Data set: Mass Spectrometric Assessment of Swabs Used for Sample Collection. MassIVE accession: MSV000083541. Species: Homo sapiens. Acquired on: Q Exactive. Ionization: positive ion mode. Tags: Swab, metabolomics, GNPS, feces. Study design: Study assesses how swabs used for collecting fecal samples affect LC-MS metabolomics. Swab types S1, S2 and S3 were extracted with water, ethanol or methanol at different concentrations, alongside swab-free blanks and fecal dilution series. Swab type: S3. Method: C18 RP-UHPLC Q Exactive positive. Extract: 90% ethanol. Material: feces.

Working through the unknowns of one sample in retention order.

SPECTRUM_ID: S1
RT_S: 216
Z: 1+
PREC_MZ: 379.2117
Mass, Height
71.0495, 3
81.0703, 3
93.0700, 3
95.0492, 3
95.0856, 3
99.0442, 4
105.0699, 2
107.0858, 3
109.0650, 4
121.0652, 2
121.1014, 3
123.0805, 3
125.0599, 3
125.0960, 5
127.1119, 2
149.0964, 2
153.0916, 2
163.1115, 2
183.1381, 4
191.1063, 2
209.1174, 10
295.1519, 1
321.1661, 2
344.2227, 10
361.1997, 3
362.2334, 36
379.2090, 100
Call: Fragments with one fitting formula: 125.0599 C7H9O2+, 123.0805 C8H11O+, 121.0652 C8H9O+, 109.0650 C7H9O+, 107.0858 C8H11+, 99.0442 C5H7O2+, 95.0856 C7H11+, 95.0492 C6H7O+, 93.0700 C7H9+, 81.0703 C6H9+, 71.0495 C4H7O+.

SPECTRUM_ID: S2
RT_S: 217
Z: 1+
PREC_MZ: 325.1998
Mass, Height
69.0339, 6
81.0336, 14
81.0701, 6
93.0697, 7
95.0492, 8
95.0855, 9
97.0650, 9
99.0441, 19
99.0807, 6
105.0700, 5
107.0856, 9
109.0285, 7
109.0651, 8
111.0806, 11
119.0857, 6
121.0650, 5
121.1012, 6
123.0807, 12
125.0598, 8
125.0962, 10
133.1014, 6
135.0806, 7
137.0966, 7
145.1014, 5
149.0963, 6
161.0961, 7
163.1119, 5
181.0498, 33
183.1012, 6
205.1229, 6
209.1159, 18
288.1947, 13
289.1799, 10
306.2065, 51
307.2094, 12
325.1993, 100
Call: Precursor loses 2 H2O to 289.1799. Fragments with one fitting formula: 163.1119 C11H15O+, 149.0963 C10H13O+, 145.1014 C11H13+, 137.0966 C9H13O+, 135.0806 C9H11O+, 133.1014 C10H13+, 125.0598 C7H9O2+, 123.0807 C8H11O+, 121.0650 C8H9O+, 119.0857 C9H11+, 111.0806 C7H11O+, 109.0651 C7H9O+, 109.0285 C6H5O2+, 107.0856 C8H11+, 105.0700 C8H9+, 99.0807 C6H11O+, 99.0441 C5H7O2+, 97.0650 C6H9O+, 95.0855 C7H11+, 95.0492 C6H7O+, 93.0697 C7H9+, 81.0701 C6H9+, 81.0336 C5H5O+, 69.0339 C4H5O+.

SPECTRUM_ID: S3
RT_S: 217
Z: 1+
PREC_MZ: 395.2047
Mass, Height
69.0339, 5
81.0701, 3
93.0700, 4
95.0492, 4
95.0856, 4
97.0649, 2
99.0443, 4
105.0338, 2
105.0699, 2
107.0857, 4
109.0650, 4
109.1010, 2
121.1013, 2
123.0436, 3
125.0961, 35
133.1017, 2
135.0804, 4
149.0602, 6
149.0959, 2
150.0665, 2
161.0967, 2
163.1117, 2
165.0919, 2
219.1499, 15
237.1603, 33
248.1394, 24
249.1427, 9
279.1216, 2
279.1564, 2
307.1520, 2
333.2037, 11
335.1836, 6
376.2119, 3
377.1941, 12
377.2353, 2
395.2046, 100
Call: Precursor loses H2O to 377.1941, C2H4O2 to 335.1836. Fragments with one fitting formula: 165.0919 C10H13O2+, 109.0650 C7H9O+, 107.0857 C8H11+, 105.0699 C8H9+, 99.0443 C5H7O2+, 97.0649 C6H9O+, 95.0856 C7H11+, 95.0492 C6H7O+, 93.0700 C7H9+, 81.0701 C6H9+, 69.0339 C4H5O+.

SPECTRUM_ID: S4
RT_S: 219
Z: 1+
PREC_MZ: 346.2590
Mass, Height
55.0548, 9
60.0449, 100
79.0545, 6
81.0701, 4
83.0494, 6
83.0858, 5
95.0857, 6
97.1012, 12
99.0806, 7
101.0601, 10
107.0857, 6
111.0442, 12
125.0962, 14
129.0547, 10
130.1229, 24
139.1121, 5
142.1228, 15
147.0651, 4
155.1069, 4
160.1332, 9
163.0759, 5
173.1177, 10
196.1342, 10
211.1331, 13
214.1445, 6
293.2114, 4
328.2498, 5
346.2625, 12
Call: Ion formula probably C18H36NO5+. This scan alone may not settle the call. Confidence 0.79.
Assigned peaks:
55.0548 C4H7+
79.0545 C6H7+
81.0701 C6H9+
83.0494 C5H7O+
83.0858 C6H11+
95.0857 C7H11+
97.1012 C7H13+
99.0806 C6H11O+
101.0601 C5H9O2+
107.0857 C8H11+
111.0442 C6H7O2+
129.0547 C6H9O3+
139.1121 C9H15O+
147.0651 C6H11O4+
155.1069 C9H15O2+
160.1332 C8H18NO2+
163.0759 C10H11O2+
173.1177 C9H17O3+
214.1445 C11H20NO3+
293.2114 C18H29O3+ (loss of 2 H2O + NH3)
328.2498 C18H34NO4+ (loss of H2O)
346.2625 precursor

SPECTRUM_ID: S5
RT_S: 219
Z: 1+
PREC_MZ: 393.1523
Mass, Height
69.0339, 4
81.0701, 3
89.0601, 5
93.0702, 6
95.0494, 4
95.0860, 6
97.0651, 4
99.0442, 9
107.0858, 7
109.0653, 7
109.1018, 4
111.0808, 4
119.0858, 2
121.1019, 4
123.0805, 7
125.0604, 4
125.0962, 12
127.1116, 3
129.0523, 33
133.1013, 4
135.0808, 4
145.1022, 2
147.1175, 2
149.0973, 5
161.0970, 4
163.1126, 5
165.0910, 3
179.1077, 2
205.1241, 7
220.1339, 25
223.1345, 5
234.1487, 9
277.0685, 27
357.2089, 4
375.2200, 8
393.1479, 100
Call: Fragments with one fitting formula: 163.1126 C11H15O+, 147.1175 C11H15+, 135.0808 C9H11O+, 133.1013 C10H13+, 125.0604 C7H9O2+, 123.0805 C8H11O+, 119.0858 C9H11+, 111.0808 C7H11O+, 109.1018 C8H13+, 109.0653 C7H9O+, 107.0858 C8H11+, 99.0442 C5H7O2+, 97.0651 C6H9O+, 95.0860 C7H11+, 95.0494 C6H7O+, 93.0702 C7H9+, 89.0601 C4H9O2+, 81.0701 C6H9+, 69.0339 C4H5O+.

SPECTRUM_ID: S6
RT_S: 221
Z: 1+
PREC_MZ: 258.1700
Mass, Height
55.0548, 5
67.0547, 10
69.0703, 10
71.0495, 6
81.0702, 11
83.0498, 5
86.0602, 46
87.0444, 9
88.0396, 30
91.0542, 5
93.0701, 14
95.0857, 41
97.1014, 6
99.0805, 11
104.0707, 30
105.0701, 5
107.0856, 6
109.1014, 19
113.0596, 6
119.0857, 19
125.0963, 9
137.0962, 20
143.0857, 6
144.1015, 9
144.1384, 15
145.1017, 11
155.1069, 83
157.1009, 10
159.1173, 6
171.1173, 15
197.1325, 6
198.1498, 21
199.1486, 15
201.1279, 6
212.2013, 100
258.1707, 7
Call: Ion C13H24NO4+, likely [M+H]+ of C13H23NO4; structure open. Confidence 0.85.
Assigned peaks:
55.0548 C4H7+
67.0547 C5H7+
69.0703 C5H9+
71.0495 C4H7O+
81.0702 C6H9+
83.0498 C5H7O+
86.0602 C4H8NO+
87.0444 C4H7O2+
88.0396 C3H6NO2+
91.0542 C7H7+
93.0701 C7H9+
95.0857 C7H11+
97.1014 C7H13+
99.0805 C6H11O+
104.0707 C4H10NO2+
105.0701 C8H9+
107.0856 C8H11+
109.1014 C8H13+
113.0596 C6H9O2+
119.0857 C9H11+
137.0962 C9H13O+
143.0857 C11H11+
144.1015 C7H14NO2+
144.1384 C8H18NO+
145.1017 C11H13+
155.1069 C9H15O2+
157.1009 C12H13+
159.1173 C12H15+ (loss of CH9NO4)
198.1498 C11H20NO2+ (loss of C2H4O2)
258.1707 precursor

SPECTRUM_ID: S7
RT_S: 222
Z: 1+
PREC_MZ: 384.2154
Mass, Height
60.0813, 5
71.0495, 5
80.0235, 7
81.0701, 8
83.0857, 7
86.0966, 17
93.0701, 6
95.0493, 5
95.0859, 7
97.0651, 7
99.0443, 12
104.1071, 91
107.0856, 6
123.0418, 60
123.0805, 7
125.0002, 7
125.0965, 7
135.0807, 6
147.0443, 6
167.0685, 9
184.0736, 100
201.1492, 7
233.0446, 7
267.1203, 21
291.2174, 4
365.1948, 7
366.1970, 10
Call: Fragments with one fitting formula: 135.0807 C9H11O+, 123.0805 C8H11O+, 107.0856 C8H11+, 104.1071 C5H14NO+, 99.0443 C5H7O2+, 97.0651 C6H9O+, 95.0859 C7H11+, 95.0493 C6H7O+, 93.0701 C7H9+, 86.0966 C5H12N+, 83.0857 C6H11+, 81.0701 C6H9+, 71.0495 C4H7O+.

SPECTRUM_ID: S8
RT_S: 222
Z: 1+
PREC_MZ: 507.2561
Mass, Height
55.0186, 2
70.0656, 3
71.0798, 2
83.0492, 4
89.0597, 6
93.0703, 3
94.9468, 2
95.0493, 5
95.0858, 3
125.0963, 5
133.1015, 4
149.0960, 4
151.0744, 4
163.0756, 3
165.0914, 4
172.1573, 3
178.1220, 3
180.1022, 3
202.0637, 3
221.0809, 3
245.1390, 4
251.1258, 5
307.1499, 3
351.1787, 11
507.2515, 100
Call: Fragments with one fitting formula: 133.1015 C10H13+, 95.0858 C7H11+, 95.0493 C6H7O+, 93.0703 C7H9+, 89.0597 C4H9O2+, 83.0492 C5H7O+, 70.0656 C4H8N+, 55.0186 C3H3O+.

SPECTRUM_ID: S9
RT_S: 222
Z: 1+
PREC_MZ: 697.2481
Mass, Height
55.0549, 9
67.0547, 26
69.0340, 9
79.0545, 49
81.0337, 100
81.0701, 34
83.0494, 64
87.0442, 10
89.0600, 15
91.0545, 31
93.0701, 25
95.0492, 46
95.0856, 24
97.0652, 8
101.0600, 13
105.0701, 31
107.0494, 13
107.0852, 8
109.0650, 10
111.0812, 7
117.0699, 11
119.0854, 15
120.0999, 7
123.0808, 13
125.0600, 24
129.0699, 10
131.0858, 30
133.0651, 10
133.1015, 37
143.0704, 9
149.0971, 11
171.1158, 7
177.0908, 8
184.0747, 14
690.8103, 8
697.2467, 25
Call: Ion formula probably C34H42NaO14+. This ion alone may not settle the call. Confidence 0.62.
Assigned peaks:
55.0549 C4H7+
67.0547 C5H7+
69.0340 C4H5O+
79.0545 C6H7+
81.0337 C5H5O+
81.0701 C6H9+
83.0494 C5H7O+
87.0442 C4H7O2+
89.0600 C4H9O2+
91.0545 C7H7+
93.0701 C7H9+
95.0492 C6H7O+
95.0856 C7H11+
97.0652 C6H9O+
101.0600 C5H9O2+
105.0701 C8H9+
107.0494 C7H7O+
107.0852 C8H11+
109.0650 C7H9O+
111.0812 C7H11O+
117.0699 C9H9+
119.0854 C9H11+
123.0808 C8H11O+
125.0600 C7H9O2+
129.0699 C10H9+
131.0858 C10H11+
133.0651 C9H9O+
133.1015 C10H13+
143.0704 C7H11O3+
149.0971 C10H13O+
177.0908 C11H13O2+
697.2467 precursor

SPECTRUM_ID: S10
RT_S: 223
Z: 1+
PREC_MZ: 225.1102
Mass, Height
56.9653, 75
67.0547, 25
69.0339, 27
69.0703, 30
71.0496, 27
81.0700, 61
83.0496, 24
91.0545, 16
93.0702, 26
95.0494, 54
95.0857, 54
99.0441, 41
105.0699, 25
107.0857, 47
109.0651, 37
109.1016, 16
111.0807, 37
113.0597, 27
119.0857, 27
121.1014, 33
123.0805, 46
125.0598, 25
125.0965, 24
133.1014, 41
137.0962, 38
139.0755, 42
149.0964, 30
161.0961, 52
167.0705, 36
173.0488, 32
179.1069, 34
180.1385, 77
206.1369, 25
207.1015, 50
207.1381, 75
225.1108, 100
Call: Ion formula probably C10H18NaO4+. This scan alone may not settle the call. Confidence 0.74.
Assigned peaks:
67.0547 C5H7+
69.0339 C4H5O+
69.0703 C5H9+
71.0496 C4H7O+
81.0700 C6H9+
83.0496 C5H7O+
91.0545 C7H7+
93.0702 C7H9+
95.0494 C6H7O+
95.0857 C7H11+
99.0441 C5H7O2+
105.0699 C8H9+
107.0857 C8H11+
109.0651 C7H9O+
109.1016 C8H13+
111.0807 C7H11O+
113.0597 C6H9O2+
119.0857 C9H11+
123.0805 C8H11O+
125.0598 C7H9O2+
133.1014 C10H13+ (loss of H5NaO4)
137.0962 C9H13O+ (loss of CH5NaO3)
139.0755 C8H11O2+ (loss of C2H7NaO2)
149.0964 C10H13O+ (loss of H5NaO3)
225.1108 precursor

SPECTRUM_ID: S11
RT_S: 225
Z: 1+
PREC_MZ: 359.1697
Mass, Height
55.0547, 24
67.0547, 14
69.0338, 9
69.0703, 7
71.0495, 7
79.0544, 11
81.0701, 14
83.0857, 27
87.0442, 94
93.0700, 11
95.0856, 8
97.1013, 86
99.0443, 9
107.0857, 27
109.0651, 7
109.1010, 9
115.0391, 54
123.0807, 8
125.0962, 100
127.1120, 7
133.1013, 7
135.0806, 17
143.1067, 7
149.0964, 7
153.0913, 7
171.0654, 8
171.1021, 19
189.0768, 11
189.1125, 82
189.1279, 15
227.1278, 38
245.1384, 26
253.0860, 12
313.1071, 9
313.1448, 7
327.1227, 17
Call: Ion formula probably C17H27O8+.
Assigned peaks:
55.0547 C4H7+
67.0547 C5H7+
69.0338 C4H5O+
69.0703 C5H9+
71.0495 C4H7O+
79.0544 C6H7+
81.0701 C6H9+
83.0857 C6H11+
87.0442 C4H7O2+
93.0700 C7H9+
95.0856 C7H11+
97.1013 C7H13+
99.0443 C5H7O2+
107.0857 C8H11+
109.0651 C7H9O+
109.1010 C8H13+
115.0391 C5H7O3+
123.0807 C8H11O+
127.1120 C8H15O+
133.1013 C10H13+
135.0806 C9H11O+
143.1067 C8H15O2+
149.0964 C10H13O+
153.0913 C9H13O2+
171.0654 C8H11O4+
171.1021 C9H15O3+
189.0768 C8H13O5+
189.1125 C9H17O4+
189.1279 C13H17O+
227.1278 C12H19O4+
245.1384 C12H21O5+

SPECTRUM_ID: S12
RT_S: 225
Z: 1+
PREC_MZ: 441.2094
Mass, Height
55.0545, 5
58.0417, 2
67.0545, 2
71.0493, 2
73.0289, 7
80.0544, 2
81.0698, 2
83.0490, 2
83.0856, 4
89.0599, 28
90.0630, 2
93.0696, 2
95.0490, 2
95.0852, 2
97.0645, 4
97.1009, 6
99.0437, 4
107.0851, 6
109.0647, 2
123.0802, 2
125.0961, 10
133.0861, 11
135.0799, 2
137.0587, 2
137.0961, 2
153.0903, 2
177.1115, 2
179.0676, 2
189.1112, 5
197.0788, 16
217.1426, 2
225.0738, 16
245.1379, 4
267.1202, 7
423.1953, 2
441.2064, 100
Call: Fragments with one fitting formula: 133.0861 C6H13O3+, 107.0851 C8H11+, 97.1009 C7H13+, 95.0852 C7H11+, 93.0696 C7H9+, 89.0599 C4H9O2+, 83.0856 C6H11+, 81.0698 C6H9+, 73.0289 C3H5O2+, 71.0493 C4H7O+, 67.0545 C5H7+, 55.0545 C4H7+. Candidate ion formulas, none certain: C20H34NaO9+, score 0.22.

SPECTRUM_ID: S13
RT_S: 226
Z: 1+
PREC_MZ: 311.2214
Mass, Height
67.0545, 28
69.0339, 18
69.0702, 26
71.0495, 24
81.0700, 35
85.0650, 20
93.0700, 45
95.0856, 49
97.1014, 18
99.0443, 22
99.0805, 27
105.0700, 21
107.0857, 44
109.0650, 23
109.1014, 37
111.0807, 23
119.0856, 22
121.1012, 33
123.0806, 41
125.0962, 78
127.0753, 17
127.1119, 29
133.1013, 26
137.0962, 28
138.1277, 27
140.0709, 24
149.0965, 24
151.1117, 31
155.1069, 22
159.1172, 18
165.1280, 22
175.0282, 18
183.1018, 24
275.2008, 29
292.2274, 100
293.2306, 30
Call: Ion formula C18H31O4+; adduct and structure open. Confidence 0.99.
Assigned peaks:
67.0545 C5H7+
69.0339 C4H5O+
69.0702 C5H9+
71.0495 C4H7O+
81.0700 C6H9+
85.0650 C5H9O+
93.0700 C7H9+
95.0856 C7H11+
97.1014 C7H13+
99.0443 C5H7O2+
99.0805 C6H11O+
105.0700 C8H9+
107.0857 C8H11+
109.0650 C7H9O+
109.1014 C8H13+
111.0807 C7H11O+
119.0856 C9H11+
123.0806 C8H11O+
127.0753 C7H11O2+
127.1119 C8H15O+
133.1013 C10H13+
137.0962 C9H13O+
149.0965 C10H13O+
151.1117 C10H15O+
155.1069 C9H15O2+
159.1172 C12H15+
165.1280 C11H17O+
183.1018 C10H15O3+
275.2008 C18H27O2+ (loss of 2 H2O)

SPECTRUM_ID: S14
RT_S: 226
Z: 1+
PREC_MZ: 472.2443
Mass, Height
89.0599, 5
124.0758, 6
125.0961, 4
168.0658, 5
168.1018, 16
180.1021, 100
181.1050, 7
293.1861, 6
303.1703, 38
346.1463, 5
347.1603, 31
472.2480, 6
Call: Ion formula probably C25H34N3O6+. Confidence 0.60.
Assigned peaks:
124.0758 C7H10NO+
168.0658 C8H10NO3+
168.1018 C9H14NO2+
180.1021 C10H14NO2+
293.1861 C16H25N2O3+
303.1703 C17H23N2O3+
347.1603 C18H23N2O5+
472.2480 precursor

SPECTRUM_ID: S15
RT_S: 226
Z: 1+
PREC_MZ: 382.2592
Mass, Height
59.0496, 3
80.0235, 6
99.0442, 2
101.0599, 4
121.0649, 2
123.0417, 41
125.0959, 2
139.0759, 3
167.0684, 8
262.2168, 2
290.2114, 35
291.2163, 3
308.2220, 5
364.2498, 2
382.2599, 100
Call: Ion C21H36NO5+, likely [M+H]+ of C21H35NO5; structure open.
